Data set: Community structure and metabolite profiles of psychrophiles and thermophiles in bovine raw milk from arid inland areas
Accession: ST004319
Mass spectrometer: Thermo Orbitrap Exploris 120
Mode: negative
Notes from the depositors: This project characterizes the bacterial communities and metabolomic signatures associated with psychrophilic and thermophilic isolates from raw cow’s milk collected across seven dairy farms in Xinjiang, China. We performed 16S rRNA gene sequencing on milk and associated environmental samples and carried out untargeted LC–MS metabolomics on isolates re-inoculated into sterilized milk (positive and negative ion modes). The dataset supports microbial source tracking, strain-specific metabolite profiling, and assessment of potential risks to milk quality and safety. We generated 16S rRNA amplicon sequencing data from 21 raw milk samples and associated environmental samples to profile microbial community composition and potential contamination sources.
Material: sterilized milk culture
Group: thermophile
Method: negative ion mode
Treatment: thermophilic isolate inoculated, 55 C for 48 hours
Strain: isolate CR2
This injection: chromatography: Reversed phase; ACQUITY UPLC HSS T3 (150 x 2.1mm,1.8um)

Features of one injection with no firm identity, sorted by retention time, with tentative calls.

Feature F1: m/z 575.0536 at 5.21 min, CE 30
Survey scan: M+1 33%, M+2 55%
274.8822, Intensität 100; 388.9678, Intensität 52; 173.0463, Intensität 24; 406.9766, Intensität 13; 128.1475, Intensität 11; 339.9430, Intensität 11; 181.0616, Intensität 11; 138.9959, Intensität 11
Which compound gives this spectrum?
Reads as inorganic or metal-containing ion.

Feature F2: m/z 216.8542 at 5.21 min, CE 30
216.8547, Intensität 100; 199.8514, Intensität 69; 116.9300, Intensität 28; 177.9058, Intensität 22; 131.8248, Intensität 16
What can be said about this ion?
Reads as inorganic or metal-containing ion.

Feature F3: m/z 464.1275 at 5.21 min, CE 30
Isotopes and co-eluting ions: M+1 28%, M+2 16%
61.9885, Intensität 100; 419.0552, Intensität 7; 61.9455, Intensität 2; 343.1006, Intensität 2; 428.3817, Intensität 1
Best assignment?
Tentative formulas, best first: C14H26NO16- 0.29. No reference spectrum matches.

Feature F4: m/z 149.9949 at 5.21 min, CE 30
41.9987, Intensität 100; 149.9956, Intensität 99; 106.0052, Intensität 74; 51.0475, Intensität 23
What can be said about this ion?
Best ion formula, uncertain: C5N3O3-.

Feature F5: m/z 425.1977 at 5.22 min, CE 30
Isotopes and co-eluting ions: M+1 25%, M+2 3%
425.1994, Intensität 100 [C25H29O6- (precursor)]; 381.2079, Intensität 64 [C24H29O4-]; 312.1346, Intensität 27; 382.2124, Intensität 11; 382.1455, Intensität 10; 297.1148, Intensität 7 [C18H17O4-]; 246.0206, Intensität 6; 126.0839, Intensität 6
Annotation?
Best ion formula, uncertain: C25H29O6-. This scan alone may not settle the call.
Ranked candidates for C25H30O6 [M-H]-: 9% Brasilianoid L, C=C1C2CC3(C)C(=C)C4(C(=O)OC(C)C4(O)C3=O)C2(C)CCC12C=CC(=O)OC2(C)C; 3% Isoaustinone, C=C1C2(C)CC3=C(C)C4(C=CC(=O)OC4(C)C)CCC3(C)C13C(=O)OC(C)C3(O)C2=O; 88% other

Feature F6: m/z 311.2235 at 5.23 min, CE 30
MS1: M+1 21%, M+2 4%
311.2237, Intensität 100 [C18H31O4- (precursor)]; 293.2129, Intensität 81 [C18H29O3-]; 171.1030, Intensität 20 [C9H15O3-]; 139.1136, Intensität 14 [C9H15O-]; 211.1344, Intensität 6 [C12H19O3-]; 294.2164, Intensität 5; 153.1285, Intensität 3 [C10H17O-]; 275.2024, Intensität 3; 113.0974, Intensität 3; 59.0141, Intensität 3; 249.2225, Intensität 3; 293.2557, Intensität 3; 193.1249, Intensität 2; 197.1190, Intensität 2; 267.2337, Intensität 2; 153.0937, Intensität 1; 172.1079, Intensität 1
What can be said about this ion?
A weak lead: FA 18:2;O2, C18H32O4, [M-H]-.

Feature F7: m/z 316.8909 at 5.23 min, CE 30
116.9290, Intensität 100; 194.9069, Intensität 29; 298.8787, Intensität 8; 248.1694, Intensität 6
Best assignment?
Reads as inorganic or metal-containing ion.

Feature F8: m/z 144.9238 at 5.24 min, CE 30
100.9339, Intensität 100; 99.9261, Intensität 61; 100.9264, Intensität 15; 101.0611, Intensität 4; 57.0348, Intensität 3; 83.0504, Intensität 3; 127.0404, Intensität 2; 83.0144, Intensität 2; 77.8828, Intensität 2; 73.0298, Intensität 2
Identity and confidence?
Reads as inorganic or metal-containing ion.

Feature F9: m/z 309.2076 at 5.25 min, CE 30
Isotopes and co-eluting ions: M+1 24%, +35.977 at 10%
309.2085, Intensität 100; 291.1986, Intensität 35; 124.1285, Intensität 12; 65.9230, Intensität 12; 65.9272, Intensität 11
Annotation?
The ion is C18H29O4-.

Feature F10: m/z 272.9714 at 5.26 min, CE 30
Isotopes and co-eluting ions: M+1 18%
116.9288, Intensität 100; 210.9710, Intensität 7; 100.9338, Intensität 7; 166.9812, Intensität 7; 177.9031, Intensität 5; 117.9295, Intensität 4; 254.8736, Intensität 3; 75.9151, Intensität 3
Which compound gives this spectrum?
Reads as inorganic or metal-containing ion.

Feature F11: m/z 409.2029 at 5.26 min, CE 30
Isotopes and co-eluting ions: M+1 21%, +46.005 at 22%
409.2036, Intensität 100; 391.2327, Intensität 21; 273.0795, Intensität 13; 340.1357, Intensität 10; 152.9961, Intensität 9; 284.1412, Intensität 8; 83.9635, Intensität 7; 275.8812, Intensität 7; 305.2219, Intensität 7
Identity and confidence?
Best ion formula, uncertain: C25H29O5-. This scan alone may not settle the call.

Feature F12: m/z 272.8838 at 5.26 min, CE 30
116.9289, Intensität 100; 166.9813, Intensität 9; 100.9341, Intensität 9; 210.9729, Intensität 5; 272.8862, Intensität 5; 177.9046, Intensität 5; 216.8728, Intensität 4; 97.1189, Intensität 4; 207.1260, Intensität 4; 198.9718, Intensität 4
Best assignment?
Reads as inorganic or metal-containing ion. The spectrum may be mixed.

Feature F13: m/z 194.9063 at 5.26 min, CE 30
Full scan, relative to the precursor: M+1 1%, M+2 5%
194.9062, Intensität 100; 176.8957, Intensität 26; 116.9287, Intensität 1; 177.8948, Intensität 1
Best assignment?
Reads as inorganic or metal-containing ion.

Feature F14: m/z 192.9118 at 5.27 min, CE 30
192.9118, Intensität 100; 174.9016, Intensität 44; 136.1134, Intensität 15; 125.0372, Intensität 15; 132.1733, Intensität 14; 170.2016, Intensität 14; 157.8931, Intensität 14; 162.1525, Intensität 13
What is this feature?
Reads as inorganic or metal-containing ion. This scan alone may not settle the call.

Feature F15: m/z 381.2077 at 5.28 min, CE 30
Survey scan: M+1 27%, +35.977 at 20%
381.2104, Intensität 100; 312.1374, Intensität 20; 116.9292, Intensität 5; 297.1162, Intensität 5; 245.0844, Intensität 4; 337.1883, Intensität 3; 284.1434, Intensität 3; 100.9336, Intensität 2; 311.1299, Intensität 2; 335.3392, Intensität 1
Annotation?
Tentative formulas, best first: C24H29O4- 0.77. Top candidate: [M-H]- of C24H30O4. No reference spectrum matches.

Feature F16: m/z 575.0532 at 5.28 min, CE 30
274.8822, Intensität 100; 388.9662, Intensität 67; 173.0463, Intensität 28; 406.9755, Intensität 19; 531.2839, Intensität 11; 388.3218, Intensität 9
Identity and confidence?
Reads as inorganic or metal-containing ion. The spectrum may be mixed.

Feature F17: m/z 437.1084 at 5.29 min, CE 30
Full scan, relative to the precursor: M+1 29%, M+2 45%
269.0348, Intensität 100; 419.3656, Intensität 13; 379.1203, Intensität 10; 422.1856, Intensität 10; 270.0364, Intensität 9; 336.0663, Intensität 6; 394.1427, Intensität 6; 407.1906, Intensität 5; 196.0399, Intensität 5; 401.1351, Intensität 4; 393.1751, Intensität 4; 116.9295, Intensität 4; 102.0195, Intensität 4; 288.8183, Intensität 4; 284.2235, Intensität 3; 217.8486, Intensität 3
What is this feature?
No confident formula. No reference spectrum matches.

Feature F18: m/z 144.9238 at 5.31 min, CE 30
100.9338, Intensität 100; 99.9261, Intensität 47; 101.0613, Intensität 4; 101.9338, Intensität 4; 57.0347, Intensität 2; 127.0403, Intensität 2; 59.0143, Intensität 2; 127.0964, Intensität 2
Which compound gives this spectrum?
Reads as inorganic or metal-containing ion.

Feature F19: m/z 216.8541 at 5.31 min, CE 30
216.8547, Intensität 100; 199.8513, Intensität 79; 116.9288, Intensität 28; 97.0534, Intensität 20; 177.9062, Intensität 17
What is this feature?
Reads as inorganic or metal-containing ion.

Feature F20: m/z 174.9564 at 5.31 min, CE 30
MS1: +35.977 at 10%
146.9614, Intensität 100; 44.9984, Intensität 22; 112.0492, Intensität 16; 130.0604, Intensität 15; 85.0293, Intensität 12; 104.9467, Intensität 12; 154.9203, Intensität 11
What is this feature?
Reads as inorganic or metal-containing ion. This scan alone may not settle the call.

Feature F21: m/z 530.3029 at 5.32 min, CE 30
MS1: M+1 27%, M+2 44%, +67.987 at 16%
255.2331, Intensität 100 [C16H31O2-]; 480.3133, Intensität 22; 441.2877, Intensität 8; 394.2044, Intensität 8; 101.9536, Intensität 7; 402.8362, Intensität 6
Identity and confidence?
Probably LPC 16:0, C24H50NO7P, as [M+Cl]-. This scan alone may not settle the call.

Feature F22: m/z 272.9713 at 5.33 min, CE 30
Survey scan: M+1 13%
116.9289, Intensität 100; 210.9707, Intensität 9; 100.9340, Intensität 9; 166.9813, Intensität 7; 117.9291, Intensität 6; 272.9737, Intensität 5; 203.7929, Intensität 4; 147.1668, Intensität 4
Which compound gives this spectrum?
Reads as inorganic or metal-containing ion.

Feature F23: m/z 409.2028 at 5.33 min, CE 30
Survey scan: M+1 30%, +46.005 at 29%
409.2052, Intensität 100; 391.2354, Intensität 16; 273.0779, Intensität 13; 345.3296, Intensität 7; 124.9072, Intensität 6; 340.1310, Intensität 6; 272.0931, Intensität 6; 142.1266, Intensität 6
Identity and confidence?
The ion is C25H29O5-. This scan alone may not settle the call.

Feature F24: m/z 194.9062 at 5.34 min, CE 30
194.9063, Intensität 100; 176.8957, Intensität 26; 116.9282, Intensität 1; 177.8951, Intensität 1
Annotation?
Reads as inorganic or metal-containing ion.

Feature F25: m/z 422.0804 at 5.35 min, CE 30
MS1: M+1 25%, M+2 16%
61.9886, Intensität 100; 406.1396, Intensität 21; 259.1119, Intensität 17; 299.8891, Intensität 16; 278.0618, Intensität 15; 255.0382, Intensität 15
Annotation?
Tentative formulas, best first: C19H15F3N3O3S- 0.10. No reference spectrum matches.
